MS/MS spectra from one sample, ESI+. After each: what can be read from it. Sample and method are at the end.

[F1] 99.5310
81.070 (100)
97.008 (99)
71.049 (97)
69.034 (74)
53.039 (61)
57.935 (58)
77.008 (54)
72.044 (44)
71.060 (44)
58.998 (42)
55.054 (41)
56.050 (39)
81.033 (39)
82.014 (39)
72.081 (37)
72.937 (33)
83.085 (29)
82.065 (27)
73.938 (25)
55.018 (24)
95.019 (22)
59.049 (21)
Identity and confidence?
No formula scored well. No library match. tR 355 s.

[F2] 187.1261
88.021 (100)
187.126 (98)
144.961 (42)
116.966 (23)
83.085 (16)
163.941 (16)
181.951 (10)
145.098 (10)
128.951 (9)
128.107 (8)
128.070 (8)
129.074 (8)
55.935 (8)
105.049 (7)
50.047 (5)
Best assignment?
Tentatively 3-cyclohexyl-1,1-dimethylthiourea, CN(C)C(=S)NC1CCCCC1 (C9H18N2S, [M+H]+). A better scan would help confirm this. tR 356 s.
Chance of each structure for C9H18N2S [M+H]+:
0.69 3-cyclohexyl-1,1-dimethylthiourea, CN(C)C(=S)NC1CCCCC1
0.31 not listed
Annotated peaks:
m/z 83.085 C6H11+
m/z 88.021 C3H6NS+
m/z 105.049 C3H9N2S+
m/z 187.126 C9H19N2S+ (precursor)

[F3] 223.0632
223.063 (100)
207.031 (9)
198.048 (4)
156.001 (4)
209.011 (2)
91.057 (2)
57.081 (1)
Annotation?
Reads as siloxane background ion. tR 357 s.

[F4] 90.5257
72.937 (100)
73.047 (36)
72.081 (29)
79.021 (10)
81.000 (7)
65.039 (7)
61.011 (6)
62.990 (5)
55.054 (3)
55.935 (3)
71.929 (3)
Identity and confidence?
No formula scored well. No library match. tR 358 s.

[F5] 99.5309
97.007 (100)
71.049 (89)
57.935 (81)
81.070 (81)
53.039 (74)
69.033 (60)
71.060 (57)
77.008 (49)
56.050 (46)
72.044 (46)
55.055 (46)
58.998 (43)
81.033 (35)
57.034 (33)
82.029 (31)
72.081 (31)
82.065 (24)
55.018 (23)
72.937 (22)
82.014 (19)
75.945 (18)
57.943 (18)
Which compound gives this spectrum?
No formula scored well. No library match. tR 362 s.

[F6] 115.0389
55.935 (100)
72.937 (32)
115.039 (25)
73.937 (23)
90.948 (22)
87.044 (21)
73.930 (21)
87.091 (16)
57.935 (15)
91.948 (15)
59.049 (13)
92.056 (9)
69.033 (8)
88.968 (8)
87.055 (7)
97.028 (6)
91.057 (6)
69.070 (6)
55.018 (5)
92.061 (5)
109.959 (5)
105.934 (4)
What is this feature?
Ion formula C5H7O3+; adduct and structure open. A better scan would help confirm this. Much of the strong signal is not assigned to this ion. tR 362 s.

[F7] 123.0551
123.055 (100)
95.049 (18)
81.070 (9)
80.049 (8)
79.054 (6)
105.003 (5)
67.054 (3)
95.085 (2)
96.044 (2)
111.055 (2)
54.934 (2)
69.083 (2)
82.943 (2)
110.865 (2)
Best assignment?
Ion formula C6H7N2O+; adduct and structure open. tR 363 s.

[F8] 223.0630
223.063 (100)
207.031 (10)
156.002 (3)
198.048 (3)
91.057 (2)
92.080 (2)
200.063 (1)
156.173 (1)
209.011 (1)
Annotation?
Reads as siloxane background ion. tR 363 s.

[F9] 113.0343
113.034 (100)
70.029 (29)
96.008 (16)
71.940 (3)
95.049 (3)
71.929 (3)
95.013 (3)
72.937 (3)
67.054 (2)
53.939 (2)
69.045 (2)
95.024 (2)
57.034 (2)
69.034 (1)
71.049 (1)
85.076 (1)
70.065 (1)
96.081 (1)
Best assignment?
Tentatively Uracil, O=c1cc[nH]c(=O)[nH]1 (C4H4N2O2, [M+H]+). tR 363 s.
Chance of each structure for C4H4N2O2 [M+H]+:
0.62 Uracil, O=c1cc[nH]c(=O)[nH]1
0.38 not listed
Annotated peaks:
m/z 57.034 C3H5O+
m/z 69.045 C3H5N2+
m/z 70.029 C3H4NO+
m/z 95.024 C4H3N2O+
m/z 96.008 C4H2NO2+
m/z 113.034 C4H5N2O2+ (precursor)

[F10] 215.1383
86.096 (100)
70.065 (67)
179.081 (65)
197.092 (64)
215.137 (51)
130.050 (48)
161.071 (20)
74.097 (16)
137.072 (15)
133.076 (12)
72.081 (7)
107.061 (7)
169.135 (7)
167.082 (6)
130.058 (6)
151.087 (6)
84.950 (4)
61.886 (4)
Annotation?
Best ion formula, uncertain: C10H19N2O3+. tR 363 s.
Annotated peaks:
m/z 70.065 C4H8N+
m/z 72.081 C4H10N+
m/z 74.097 C4H12N+
m/z 86.096 C5H12N+
m/z 107.061 C6H7N2+
m/z 130.050 C5H8NO3+
m/z 133.076 C8H9N2+
m/z 137.072 C7H9N2O+
m/z 151.087 C8H11N2O+
m/z 167.082 C8H11N2O2+
m/z 215.137 C10H19N2O3+ (precursor)

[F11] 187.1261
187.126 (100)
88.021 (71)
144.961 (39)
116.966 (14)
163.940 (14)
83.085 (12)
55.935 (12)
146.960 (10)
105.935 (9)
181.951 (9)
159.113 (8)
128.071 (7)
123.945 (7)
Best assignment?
Best ion formula, uncertain: C9H19N2S+. A better scan would help confirm this. tR 364 s.

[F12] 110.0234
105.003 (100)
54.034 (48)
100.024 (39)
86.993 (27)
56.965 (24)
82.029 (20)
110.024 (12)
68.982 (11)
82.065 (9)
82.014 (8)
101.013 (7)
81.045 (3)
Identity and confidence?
Precursor loses CO to 82.029. Low-mass fragments fit 82.029 C4H4NO+, 54.034 C3H4N+. No formula scored well. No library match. tR 365 s.

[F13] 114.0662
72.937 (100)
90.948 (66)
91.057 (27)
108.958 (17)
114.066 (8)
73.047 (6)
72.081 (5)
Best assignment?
Best ion formula, uncertain: C4H8N3O+. This spectrum alone may not be enough to confirm it. Much of the strong signal is not assigned to this ion. tR 367 s.

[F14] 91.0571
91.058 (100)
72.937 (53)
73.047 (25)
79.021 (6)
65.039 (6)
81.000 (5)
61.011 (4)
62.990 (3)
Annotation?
Precursor loses H2O to 73.047. No formula scored well. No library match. tR 367 s.

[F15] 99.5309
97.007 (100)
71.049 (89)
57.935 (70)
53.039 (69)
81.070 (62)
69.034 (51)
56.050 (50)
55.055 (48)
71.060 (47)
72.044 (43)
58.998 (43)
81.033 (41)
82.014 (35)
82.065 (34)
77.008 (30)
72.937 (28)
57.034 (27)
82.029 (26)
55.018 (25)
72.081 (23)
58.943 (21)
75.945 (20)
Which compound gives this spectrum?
No formula scored well. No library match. tR 368 s.

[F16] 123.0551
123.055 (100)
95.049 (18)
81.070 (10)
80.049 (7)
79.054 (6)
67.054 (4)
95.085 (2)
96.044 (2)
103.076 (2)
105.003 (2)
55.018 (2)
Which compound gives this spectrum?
Ion formula C6H7N2O+; adduct and structure open. tR 369 s.

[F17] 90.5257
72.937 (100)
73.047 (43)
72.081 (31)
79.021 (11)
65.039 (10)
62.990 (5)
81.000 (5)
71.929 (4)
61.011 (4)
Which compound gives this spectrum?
No formula scored well. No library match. tR 370 s.

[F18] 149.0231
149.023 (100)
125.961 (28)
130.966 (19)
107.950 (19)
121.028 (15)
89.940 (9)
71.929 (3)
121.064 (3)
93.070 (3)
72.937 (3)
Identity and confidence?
Reads as inorganic or metal-containing ion. tR 371 s.

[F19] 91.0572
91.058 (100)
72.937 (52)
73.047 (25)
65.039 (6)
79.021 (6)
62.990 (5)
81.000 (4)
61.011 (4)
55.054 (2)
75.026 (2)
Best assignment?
Precursor loses H2O to 73.047. No formula scored well. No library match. tR 373 s.

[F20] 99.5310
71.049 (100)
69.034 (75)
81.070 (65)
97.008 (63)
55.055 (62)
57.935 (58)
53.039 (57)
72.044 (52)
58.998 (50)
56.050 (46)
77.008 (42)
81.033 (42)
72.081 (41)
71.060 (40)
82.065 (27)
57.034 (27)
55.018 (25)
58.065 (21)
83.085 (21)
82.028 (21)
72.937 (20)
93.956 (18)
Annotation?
No formula scored well. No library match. tR 374 s.

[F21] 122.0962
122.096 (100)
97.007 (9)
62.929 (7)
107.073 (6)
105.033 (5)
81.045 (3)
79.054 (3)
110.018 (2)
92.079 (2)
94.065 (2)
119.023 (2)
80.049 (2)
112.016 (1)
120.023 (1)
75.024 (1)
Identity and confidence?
C8H12N+; most likely C8H11N as [M+H]+. No structure assigned. tR 374 s.

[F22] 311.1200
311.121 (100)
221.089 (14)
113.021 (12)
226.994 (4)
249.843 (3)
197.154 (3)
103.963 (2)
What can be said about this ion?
Best ion formula, uncertain: C12H20N2NaO6+. A better scan would help confirm this. tR 375 s.
Annotated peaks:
m/z 113.021 C3H6NaO3+
m/z 221.089 C9H14N2NaO3+
m/z 311.121 C12H20N2NaO6+ (precursor)

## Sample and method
Sample origin: Homo sapiens
Material: stool
Method: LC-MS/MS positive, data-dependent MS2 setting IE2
Treatment: omnivore diet
Extract: lyophilized
Dataset: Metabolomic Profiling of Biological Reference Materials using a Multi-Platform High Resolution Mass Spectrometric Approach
